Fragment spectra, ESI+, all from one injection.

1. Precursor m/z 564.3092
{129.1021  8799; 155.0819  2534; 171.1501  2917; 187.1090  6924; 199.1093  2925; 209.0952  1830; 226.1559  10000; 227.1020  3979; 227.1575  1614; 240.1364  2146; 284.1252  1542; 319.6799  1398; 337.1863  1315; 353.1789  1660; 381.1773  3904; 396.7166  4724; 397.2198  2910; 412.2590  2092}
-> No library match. Formula: undetermined. Small ions: 171.1501 C9H19N2O+. RT = 3.5 min

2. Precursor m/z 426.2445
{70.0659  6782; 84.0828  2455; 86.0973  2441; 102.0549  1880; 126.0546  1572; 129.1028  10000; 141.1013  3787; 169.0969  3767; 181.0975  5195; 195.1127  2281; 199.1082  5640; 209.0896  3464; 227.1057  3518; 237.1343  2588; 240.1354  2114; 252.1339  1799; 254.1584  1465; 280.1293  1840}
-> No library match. Formula: undetermined. Small ions: 102.0549 C4H8NO2+, 86.0973 C5H12N+, 70.0659 C4H8N+. Possible markers: 86.0973 (leucine or isoleucine immonium), 70.0659 (proline immonium). RT = 3.4 min

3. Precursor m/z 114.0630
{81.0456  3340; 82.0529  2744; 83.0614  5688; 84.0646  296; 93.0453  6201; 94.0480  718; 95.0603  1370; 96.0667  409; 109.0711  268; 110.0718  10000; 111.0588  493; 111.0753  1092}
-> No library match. Formula: undetermined. RT = 0.3 min

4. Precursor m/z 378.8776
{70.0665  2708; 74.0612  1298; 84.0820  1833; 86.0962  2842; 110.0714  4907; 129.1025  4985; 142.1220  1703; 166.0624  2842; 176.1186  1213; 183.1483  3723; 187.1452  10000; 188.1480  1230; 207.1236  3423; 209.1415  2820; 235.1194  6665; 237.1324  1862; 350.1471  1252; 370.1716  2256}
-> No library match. Formula: undetermined. Small ions: 110.0714 C5H8N3+, 86.0962 C5H12N+, 84.0820 C5H10N+, 74.0612 C3H8NO+. Possible markers: 110.0714 (histidine immonium), 86.0962 (leucine or isoleucine immonium), 84.0820 (lysine or pipecolate immonium). RT = 3.4 min

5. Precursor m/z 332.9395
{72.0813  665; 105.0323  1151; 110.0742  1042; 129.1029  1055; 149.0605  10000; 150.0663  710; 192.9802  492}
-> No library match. Formula: undetermined. Small ions: 129.1029 C6H13N2O+, 72.0813 C4H10N+. RT = 2.8 min

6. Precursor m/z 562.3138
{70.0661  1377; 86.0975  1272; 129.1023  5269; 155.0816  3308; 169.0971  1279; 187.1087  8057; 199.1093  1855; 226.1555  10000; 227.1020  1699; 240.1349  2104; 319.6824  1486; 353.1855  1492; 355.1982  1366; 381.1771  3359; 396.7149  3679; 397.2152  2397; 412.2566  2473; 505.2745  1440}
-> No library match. Formula: undetermined. Small ions: 86.0975 C5H12N+, 70.0661 C4H8N+. RT = 3.5 min

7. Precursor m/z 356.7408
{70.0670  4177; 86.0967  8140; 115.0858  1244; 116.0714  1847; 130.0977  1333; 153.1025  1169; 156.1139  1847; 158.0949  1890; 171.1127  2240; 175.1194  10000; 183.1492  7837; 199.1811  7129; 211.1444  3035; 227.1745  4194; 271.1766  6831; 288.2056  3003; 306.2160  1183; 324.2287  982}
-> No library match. Formula: undetermined. Small ions: 130.0977 C5H12N3O+, 116.0714 C5H10NO2+, 86.0967 C5H12N+. Possible markers: 86.0967 (leucine or isoleucine immonium). RT = 3.6 min

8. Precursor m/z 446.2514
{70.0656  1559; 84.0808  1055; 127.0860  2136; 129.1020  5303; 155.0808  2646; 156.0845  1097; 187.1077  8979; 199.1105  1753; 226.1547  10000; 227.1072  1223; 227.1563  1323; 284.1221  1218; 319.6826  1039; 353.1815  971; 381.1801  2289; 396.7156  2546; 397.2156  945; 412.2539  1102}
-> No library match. Formula: undetermined. Small ions: 84.0808 C5H10N+, 70.0656 C4H8N+. Possible markers: 70.0656 (proline immonium). RT = 2.9 min

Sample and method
Source given for the study: food metagenome
Mass spectrometer: maXis
Sample metadata: extract: ethanol; method: C18 RP-UHPLC, positive polarity, Bruker maXis Impact; treatment: raw; material: chicken (breast) raw
Study: GFOP - Food - Plate5 meat
